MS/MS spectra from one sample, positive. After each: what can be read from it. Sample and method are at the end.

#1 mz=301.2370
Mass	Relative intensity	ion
57.0701	69	C4H9+
58.0654	37
67.0543	25	C5H7+
69.0699	70	C5H9+
71.0492	14	C4H7O+
71.0855	68	C5H11+
79.0542	13	C6H7+
81.0698	57	C6H9+
83.0854	30	C6H11+
85.1011	52	C6H13+
93.0698	14	C7H9+
95.0854	100	C7H11+
97.0648	90	C6H9O+
97.1012	21	C7H13+
99.0440	30	C5H7O2+
100.0756	73
104.0705	58
107.0854	15	C8H11+
109.1011	38	C8H13+
117.0545	13	C5H9O3+
121.1011	16	C9H13+
123.1166	13	C9H15+
135.1167	15	C10H15+
155.1429	72	C10H19O+
169.1585	68	C11H21O+
239.2004	28	C15H27O2+ (loss of C2H6O2)
265.2162	40	C17H29O2+ (loss of 2 H2O)
285.2058	17	C16H29O4+ (loss of CH4)
Call: Ion formula probably C17H33O4+. (p = 0.89). RT = 377 s

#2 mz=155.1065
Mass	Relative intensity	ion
55.0545	5	C4H7+
57.0701	8	C4H9+ (loss of C5H6O2)
67.0543	19	C5H7+ (loss of C4H8O2)
68.9971	9	C3HO2+ (loss of C6H14)
69.0699	10	C5H9+ (loss of C4H6O2)
71.0127	35	C3H3O2+ (loss of C6H12)
71.0491	5	C4H7O+ (loss of C5H8O)
71.0855	5	C5H11+ (loss of C4H4O2)
81.0334	4	C5H5O+ (loss of C4H10O)
81.0698	8	C6H9+ (loss of C3H6O2)
83.0854	4	C6H11+ (loss of C3H4O2)
93.0698	4	C7H9+ (loss of C2H6O2)
95.0491	11	C6H7O+ (loss of C3H8O)
95.0854	14	C7H11+ (loss of C2H4O2)
97.0647	6	C6H9O+ (loss of C3H6O)
99.0440	16	C5H7O2+ (loss of C4H8)
109.0647	5	C7H9O+ (loss of C2H6O)
109.1011	11	C8H13+ (loss of CH2O2)
110.0600	6
111.0803	4	C7H11O+ (loss of C2H4O)
113.0596	22	C6H9O2+ (loss of C3H6)
113.9636	3
114.0549	5
114.0912	46
115.0498	3
127.0753	3	C7H11O2+ (loss of C2H4)
137.0960	4	C9H13O+ (loss of H2O)
155.1064	100	precursor
Call: C9H15O2+; most likely C9H14O2 as [M+H]+. No structure assigned. (p = 0.90). RT = 379 s

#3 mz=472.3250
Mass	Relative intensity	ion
55.0545	39	C4H7+
67.0543	44	C5H7+
69.0699	55	C5H9+
70.0652	100
72.0808	52
81.0699	91	C6H9+
83.0854	58	C6H11+
93.0699	45	C7H9+
95.0854	87	C7H11+
97.1011	50	C7H13+
101.0597	46	C5H9O2+
107.0854	50	C8H11+
109.1010	64	C8H13+
111.0440	57	C6H7O2+
119.0853	31	C9H11+
121.1011	58	C9H13+
123.1167	31	C9H15+
125.0960	51	C8H13O+
129.0545	50	C6H9O3+
133.1011	34	C10H13+
135.1167	54	C10H15+
147.0652	32	C6H11O4+
147.1166	33	C11H15+
182.1176	35	C10H16NO2+
189.1119	39	C9H17O4+
200.1281	38	C10H18NO3+
225.1235	31
226.2162	38	C14H28NO+
Call: Ion formula probably C25H46NO7+. A better scan would help confirm this. (p = 0.85). RT = 380 s

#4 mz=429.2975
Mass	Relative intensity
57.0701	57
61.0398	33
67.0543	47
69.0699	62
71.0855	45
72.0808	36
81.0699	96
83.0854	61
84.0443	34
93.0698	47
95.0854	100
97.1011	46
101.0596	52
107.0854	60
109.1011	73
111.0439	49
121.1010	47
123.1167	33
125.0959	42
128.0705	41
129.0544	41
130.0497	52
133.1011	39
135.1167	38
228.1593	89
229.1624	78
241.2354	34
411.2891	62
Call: By mass alone: 135.1167 C10H15+, 133.1011 C10H13+, 130.0497 C5H8NO3+, 129.0544 C6H9O3+, 128.0705 C6H10NO2+, 125.0959 C8H13O+, 123.1167 C9H15+, 121.1010 C9H13+, 111.0439 C6H7O2+, 109.1011 C8H13+, 107.0854 C8H11+, 101.0596 C5H9O2+, 97.1011 C7H13+, 95.0854 C7H11+, 93.0698 C7H9+, 84.0443 C4H6NO+, 83.0854 C6H11+, 81.0699 C6H9+, 72.0808 C4H10N+, 71.0855 C5H11+, 69.0699 C5H9+, 67.0543 C5H7+, 57.0701 C4H9+. Formula: undetermined. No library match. RT = 380 s

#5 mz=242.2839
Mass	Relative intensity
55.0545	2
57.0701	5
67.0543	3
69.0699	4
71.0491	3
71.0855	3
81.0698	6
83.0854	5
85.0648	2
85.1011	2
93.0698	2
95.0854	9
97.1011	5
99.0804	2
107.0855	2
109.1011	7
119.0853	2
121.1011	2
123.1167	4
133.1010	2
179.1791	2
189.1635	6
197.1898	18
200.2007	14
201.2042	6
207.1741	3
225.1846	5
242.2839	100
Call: Ion formula probably C16H36N+. RT = 380 s

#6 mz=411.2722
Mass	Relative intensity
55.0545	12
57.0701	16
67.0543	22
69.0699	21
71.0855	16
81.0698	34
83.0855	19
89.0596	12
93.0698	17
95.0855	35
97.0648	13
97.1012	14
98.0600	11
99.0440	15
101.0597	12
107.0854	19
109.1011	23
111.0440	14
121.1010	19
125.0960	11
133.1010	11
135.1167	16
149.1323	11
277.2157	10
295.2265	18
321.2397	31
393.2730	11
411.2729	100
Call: By mass alone: 149.1323 C11H17+, 135.1167 C10H15+, 133.1010 C10H13+, 125.0960 C8H13O+, 121.1010 C9H13+, 111.0440 C6H7O2+, 109.1011 C8H13+, 107.0854 C8H11+, 101.0597 C5H9O2+, 99.0440 C5H7O2+, 98.0600 C5H8NO+, 97.1012 C7H13+, 97.0648 C6H9O+, 95.0855 C7H11+, 93.0698 C7H9+, 89.0596 C4H9O2+, 83.0855 C6H11+, 81.0698 C6H9+, 71.0855 C5H11+, 69.0699 C5H9+, 67.0543 C5H7+, 57.0701 C4H9+, 55.0545 C4H7+. Formula: undetermined. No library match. RT = 381 s

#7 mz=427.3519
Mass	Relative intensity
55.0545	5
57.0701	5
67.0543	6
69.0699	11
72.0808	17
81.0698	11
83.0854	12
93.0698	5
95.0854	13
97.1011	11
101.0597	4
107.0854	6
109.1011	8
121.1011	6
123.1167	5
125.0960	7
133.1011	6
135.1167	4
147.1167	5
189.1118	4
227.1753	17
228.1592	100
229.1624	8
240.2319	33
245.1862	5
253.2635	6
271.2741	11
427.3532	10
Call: Candidate ion formulas, none certain: C24H47N2O4+, score 0.62. The first would be C24H46N2O4 as [M+H]+. Assuming C24H47N2O4+: fragments: 271.2741 C16H35N2O+, 253.2635 C16H33N2+, 245.1862 C12H25N2O3+, 240.2319 C15H30NO+, 228.1592 C12H22NO3+, 227.1753 C12H23N2O2+, 189.1118 C9H17O4+, 147.1167 C11H15+, 135.1167 C10H15+, 133.1011 C10H13+, 125.0960 C8H13O+, 123.1167 C9H15+, 121.1011 C9H13+, 109.1011 C8H13+, 107.0854 C8H11+, 101.0597 C5H9O2+, 97.1011 C7H13+, 95.0854 C7H11+, 93.0698 C7H9+, 83.0854 C6H11+, 81.0698 C6H9+, 72.0808 C4H10N+, 69.0699 C5H9+, 67.0543 C5H7+, 57.0701 C4H9+, 55.0545 C4H7+. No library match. RT = 381 s

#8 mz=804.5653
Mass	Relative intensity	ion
57.0338	4
59.0494	94	C3H7O+
100.0756	4
103.0753	12	C5H11O2+
115.0753	3
117.0909	21	C6H13O2+
131.0702	100	C6H11O3+
132.0735	4
175.1327	8	C9H19O3+
187.0965	4
189.1122	9	C9H17O4+
247.1537	3
Call: Ion formula probably C39H82NO15+. (p = 0.69). RT = 382 s.
Possible structures for C39H78O15 [M+NH4]+ (probability): CC(O)COC(C)COC(C)COC(C)COC(C)COC(C)COC(C)COC(C)COC(C)COC(C)COC(C)COC(C)COC(C)C(=O)O (in silico) (11%); CC(O)COC(C)COC(C)COC(C)COC(C)COC(C)COC(C)COC(C)COC(C)COC(C)COC(C)COC(C)COCCC(=O)O (6%); something else (83%)

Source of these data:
Source given for the study: built environment
MS platform: Q Exactive
Sample metadata: method: C18 positive ESI Q Exactive Plus; extract: 50% ethanol; surface location: door_handle_lab; material: metal surface swab; setting: research building
Title: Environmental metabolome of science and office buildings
